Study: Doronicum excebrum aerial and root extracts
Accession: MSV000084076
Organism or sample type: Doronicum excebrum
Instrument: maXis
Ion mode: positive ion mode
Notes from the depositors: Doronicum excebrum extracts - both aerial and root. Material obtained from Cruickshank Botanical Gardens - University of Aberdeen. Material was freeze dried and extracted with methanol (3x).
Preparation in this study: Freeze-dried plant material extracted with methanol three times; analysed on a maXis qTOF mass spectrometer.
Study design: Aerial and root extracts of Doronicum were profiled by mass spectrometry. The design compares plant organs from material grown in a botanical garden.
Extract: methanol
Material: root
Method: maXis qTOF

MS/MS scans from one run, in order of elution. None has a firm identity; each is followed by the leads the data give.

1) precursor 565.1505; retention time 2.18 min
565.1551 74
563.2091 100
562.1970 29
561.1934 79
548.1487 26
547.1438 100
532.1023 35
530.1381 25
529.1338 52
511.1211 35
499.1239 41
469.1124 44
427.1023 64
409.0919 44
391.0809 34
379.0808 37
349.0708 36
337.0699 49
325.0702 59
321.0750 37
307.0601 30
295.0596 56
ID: Composition C26H29O14+; not identified further.
Annotated peaks: 565.1551: C26H29O14+ precursor | 547.1438: C26H27O13+ (H2O lost) | 529.1338: C26H25O12+ (2 H2O lost) | 511.1211: C26H23O11+ (3 H2O lost) | 499.1239: C25H23O11+ (CH6O3 lost) | 469.1124: C24H21O10+ (C2H8O4 lost) | 427.1023: C22H19O9+ (C4H10O5 lost) | 337.0699: C19H13O6+ | 325.0702: C18H13O6+ | 321.0750: C19H13O5+ | 307.0601: C18H11O5+ | 295.0596: C17H11O5+

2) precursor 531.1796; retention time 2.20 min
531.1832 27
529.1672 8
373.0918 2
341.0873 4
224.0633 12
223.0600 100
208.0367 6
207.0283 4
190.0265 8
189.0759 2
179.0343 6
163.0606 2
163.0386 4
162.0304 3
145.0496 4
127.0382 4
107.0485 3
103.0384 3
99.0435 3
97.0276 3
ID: Best ion formula, uncertain: C25H32NaO11+. This scan alone may not settle the call.
Annotated peaks: 531.1832: C25H32NaO11+ precursor | 223.0600: C11H11O5+ | 179.0343: C9H7O4+ | 163.0386: C9H7O3+

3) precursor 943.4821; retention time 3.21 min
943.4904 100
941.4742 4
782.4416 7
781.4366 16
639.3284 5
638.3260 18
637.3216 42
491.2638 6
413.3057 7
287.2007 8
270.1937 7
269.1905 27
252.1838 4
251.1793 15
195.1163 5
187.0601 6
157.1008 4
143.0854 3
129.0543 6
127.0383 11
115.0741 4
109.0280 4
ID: Likely formula C47H74O19 ([M+H]+, ion C47H75O19+).
Structure candidates for C47H74O19 [M+H]+, most likely first: CC(=O)OCC1OC(OC2CC(O)CC3=CCC4C5CC6OC(CCC(C)COC7OC(CO)C(O)C(O)C7O)=C(C)C6C5(C)CCC4C32C)C(OC2OC(C)C(O)C(O)C2O)C(O)C1O 0.11 | other 0.89
Annotated peaks: 943.4904: C47H75O19+ precursor | 781.4366: C41H65O14+ (C6H10O5 lost) | 637.3216: C33H49O12+ | 491.2638: C27H39O8+ | 413.3057: C27H41O3+ | 287.2007: C19H27O2+ | 269.1905: C19H25O+ | 251.1793: C19H23+ | 195.1163: C15H15+ | 187.0601: C8H11O5+ | 157.1008: C12H13+ | 143.0854: C11H11+ | 129.0543: C6H9O3+ | 127.0383: C6H7O3+ | 115.0741: C6H11O2+ | 109.0280: C6H5O2+

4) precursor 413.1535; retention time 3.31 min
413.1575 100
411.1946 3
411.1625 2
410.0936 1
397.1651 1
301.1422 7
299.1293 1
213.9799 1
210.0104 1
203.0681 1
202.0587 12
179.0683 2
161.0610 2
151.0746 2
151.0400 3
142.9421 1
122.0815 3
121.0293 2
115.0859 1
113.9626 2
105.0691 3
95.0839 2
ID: Likely formula C21H26O7 ([M+Na]+, ion C21H26NaO7+).

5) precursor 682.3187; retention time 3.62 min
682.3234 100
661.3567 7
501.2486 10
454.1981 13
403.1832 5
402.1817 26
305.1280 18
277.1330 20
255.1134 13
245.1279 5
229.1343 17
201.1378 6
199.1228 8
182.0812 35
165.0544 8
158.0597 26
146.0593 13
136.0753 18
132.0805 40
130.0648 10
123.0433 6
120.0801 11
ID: Likely formula C38H43N5O7 ([M+H]+, ion C38H44N5O7+).
Annotated peaks: 682.3234: C38H44N5O7+ precursor | 501.2486: C29H33N4O4+ (C9H11NO3 lost) | 305.1280: C19H17N2O2+ | 277.1330: C18H17N2O+ | 245.1279: C14H17N2O2+ | 201.1378: C13H17N2+ | 199.1228: C13H15N2+ | 182.0812: C9H12NO3+ | 165.0544: C9H9O3+ | 158.0597: C10H8NO+ | 146.0593: C9H8NO+ | 136.0753: C8H10NO+ | 132.0805: C9H10N+ | 130.0648: C9H8N+ | 123.0433: C7H7O2+ | 120.0801: C8H10N+

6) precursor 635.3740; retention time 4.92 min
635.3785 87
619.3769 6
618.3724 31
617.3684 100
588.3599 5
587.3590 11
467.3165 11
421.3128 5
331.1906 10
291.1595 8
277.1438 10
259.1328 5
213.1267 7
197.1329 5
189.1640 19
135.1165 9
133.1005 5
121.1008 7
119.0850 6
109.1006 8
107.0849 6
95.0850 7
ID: Best ion formula, uncertain: C35H55O10+.
Annotated peaks: 635.3785: C35H55O10+ precursor | 617.3684: C35H53O9+ (H2O lost) | 587.3590: C34H51O8+ (CH4O2 lost) | 467.3165: C30H43O4+ (C5H12O6 lost) | 331.1906: C20H27O4+ | 291.1595: C17H23O4+ | 277.1438: C16H21O4+ | 259.1328: C16H19O3+ | 213.1267: C15H17O+ | 197.1329: C15H17+ | 189.1640: C14H21+ | 135.1165: C10H15+ | 133.1005: C10H13+ | 121.1008: C9H13+ | 119.0850: C9H11+ | 109.1006: C8H13+ | 107.0849: C8H11+ | 95.0850: C7H11+

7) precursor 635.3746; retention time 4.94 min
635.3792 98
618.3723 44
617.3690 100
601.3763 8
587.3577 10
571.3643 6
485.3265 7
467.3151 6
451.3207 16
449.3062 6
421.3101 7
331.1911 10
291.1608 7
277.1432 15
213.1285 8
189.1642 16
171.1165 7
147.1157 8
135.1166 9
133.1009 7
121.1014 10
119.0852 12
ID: Best ion formula, uncertain: C35H55O10+.
Annotated peaks: 635.3792: C35H55O10+ precursor | 617.3690: C35H53O9+ (H2O lost) | 587.3577: C34H51O8+ (CH4O2 lost) | 485.3265: C30H45O5+ (C5H10O5 lost) | 467.3151: C30H43O4+ (C5H12O6 lost) | 451.3207: C30H43O3+ (C5H12O7 lost) | 421.3101: C29H41O2+ | 277.1432: C16H21O4+ | 189.1642: C14H21+ | 171.1165: C13H15+ | 147.1157: C11H15+ | 135.1166: C10H15+ | 133.1009: C10H13+ | 121.1014: C9H13+ | 119.0852: C9H11+

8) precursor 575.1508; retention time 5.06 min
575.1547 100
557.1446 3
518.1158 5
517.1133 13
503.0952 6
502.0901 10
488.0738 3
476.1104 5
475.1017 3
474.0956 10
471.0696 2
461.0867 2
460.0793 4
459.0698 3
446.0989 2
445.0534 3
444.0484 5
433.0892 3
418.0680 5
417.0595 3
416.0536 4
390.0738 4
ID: [M+H]+ of C31H26O11; a weak lead is Aurasperone F, COc1cc(OC)c2c(O)c3c(=O)cc(C)oc3c(-c3c(O)cc4cc5c(c(O)c4c3OC)C(=O)CC(C)(O)O5)c2c1 or something close to it. Class: Naphthopyrans.
Structure candidates for C31H26O11 [M+H]+, most likely first: Aurasperone F, COc1cc(OC)c2c(O)c3c(=O)cc(C)oc3c(-c3c(O)cc4cc5c(c(O)c4c3OC)C(=O)CC(C)(O)O5)c2c1 0.08 | COc1cc(OC)c2c(O)c3c(c(-c4c(O)cc5cc(O)c6c(=O)cc(C)oc6c5c4OC)c2c1)OC(C)(O)CC3=O 0.03 | other 0.89
Annotated peaks: 575.1547: C31H27O11+ precursor | 557.1446: C31H25O10+ (H2O lost) | 517.1133: C28H21O10+ (C3H6O lost) | 503.0952: C27H19O10+ (C4H8O lost) | 502.0901: C27H18O10+• | 488.0738: C26H16O10+• | 476.1104: C26H20O9+• | 471.0696: C26H15O9+ (C5H12O2 lost) | 461.0867: C25H17O9+ (C6H10O2 lost) | 460.0793: C25H16O9+• | 459.0698: C25H15O9+ (C6H12O2 lost) | 446.0989: C25H18O8+• | 445.0534: C24H13O9+ (C7H14O2 lost) | 433.0892: C24H17O8+ (C7H10O3 lost) | 418.0680: C23H14O8+• | 417.0595: C23H13O8+ (C8H14O3 lost) | 390.0738: C22H14O7+•

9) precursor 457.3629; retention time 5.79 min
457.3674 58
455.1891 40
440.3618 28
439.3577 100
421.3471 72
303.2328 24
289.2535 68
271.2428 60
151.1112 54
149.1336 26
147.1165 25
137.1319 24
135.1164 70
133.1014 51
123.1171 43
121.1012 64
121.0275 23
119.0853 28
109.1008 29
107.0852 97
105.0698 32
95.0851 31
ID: Likely formula C30H48O3 ([M+H]+, ion C30H49O3+).
Annotated peaks: 457.3674: C30H49O3+ precursor | 439.3577: C30H47O2+ (H2O lost) | 421.3471: C30H45O+ (2 H2O lost) | 151.1112: C10H15O+ | 147.1165: C11H15+ | 137.1319: C10H17+ | 135.1164: C10H15+ | 133.1014: C10H13+ | 123.1171: C9H15+ | 121.1012: C9H13+ | 121.0275: C7H5O2+ | 119.0853: C9H11+ | 109.1008: C8H13+ | 107.0852: C8H11+ | 105.0698: C8H9+ | 95.0851: C7H11+

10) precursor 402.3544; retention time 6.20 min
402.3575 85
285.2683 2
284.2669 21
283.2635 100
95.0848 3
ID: Likely 2-hexadecanoyloxyethyl-bis(2-hydroxyethyl)-methylazanium, CCCCCCCCCCCCCCCC(=O)OCC[N+](C)(CCO)CCO or a close isomer (C23H48NO4, [M]+).
Structure candidates, most likely first: 2-hexadecanoyloxyethyl-bis(2-hydroxyethyl)-methylazanium, CCCCCCCCCCCCCCCC(=O)OCC[N+](C)(CCO)CCO as [M]+ 0.70 | 2-[2-[2-(methylamino)ethoxy]ethoxy]ethyl hexadecanoate, CCCCCCCCCCCCCCCC(=O)OCCOCCOCCNC as [M+H]+ 0.05 | other 0.25
Annotated peaks: 402.3575: C23H48NO4+ precursor | 283.2635: C18H35O2+ (C5H13NO2 lost)

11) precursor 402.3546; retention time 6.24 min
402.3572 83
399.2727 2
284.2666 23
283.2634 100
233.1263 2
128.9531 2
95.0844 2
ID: Tentative formulas, best first: C23H48NO4+ (30% of fragment height). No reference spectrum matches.

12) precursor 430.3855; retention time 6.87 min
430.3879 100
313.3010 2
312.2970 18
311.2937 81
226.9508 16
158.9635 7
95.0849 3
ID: Tentative formulas, best first: C25H52NO4+ (37% of fragment height). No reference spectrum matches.

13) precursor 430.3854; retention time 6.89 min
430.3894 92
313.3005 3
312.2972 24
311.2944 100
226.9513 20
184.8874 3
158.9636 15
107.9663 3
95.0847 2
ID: Tentative formulas, best first: C25H52NO4+ (34% of fragment height). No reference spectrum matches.

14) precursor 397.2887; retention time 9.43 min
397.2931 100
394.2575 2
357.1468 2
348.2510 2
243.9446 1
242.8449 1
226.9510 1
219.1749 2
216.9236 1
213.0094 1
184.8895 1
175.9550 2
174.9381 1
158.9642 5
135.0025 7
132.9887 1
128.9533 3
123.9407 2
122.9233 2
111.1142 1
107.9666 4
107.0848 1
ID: By mass alone: 107.0848 C8H11+. No confident formula. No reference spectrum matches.

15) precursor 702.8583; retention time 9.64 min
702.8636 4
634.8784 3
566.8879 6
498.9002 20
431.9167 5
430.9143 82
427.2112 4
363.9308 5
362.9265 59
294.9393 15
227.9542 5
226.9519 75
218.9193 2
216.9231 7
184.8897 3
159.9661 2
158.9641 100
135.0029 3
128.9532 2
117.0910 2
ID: Likely salt cluster ion: C10H6O16F6Na9+.

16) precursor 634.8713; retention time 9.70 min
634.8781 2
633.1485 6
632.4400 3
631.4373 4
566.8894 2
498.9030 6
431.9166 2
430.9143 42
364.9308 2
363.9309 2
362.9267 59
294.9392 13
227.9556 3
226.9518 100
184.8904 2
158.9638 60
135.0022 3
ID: Likely inorganic or metal-containing ion.

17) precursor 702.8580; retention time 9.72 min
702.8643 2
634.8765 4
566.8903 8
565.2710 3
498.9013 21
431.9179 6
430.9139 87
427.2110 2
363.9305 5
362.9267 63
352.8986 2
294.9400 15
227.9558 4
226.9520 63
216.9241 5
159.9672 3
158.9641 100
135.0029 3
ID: Likely salt cluster ion: C10H6O16F6Na9+.

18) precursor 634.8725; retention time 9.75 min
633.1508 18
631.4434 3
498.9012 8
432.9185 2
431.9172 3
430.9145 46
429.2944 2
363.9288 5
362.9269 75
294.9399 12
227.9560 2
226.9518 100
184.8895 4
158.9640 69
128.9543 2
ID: Likely inorganic or metal-containing ion.

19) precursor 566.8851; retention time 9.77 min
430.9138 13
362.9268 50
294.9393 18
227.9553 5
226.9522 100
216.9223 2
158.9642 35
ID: Likely inorganic or metal-containing ion.

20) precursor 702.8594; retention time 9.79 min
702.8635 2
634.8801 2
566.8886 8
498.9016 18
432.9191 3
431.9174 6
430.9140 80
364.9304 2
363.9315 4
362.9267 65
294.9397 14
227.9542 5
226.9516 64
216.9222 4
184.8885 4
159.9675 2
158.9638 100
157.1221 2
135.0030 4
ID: Likely salt cluster ion: C10H6O16F6Na9+.

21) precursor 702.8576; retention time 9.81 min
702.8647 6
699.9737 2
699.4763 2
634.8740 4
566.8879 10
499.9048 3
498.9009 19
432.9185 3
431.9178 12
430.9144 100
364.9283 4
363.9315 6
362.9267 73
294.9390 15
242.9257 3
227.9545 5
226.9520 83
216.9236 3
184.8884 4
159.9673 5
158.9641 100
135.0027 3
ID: Likely salt cluster ion: C10H6O16F6Na9+.

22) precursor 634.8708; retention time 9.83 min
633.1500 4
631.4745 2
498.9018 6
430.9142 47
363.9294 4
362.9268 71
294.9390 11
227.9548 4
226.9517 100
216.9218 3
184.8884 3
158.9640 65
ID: Likely inorganic or metal-containing ion.
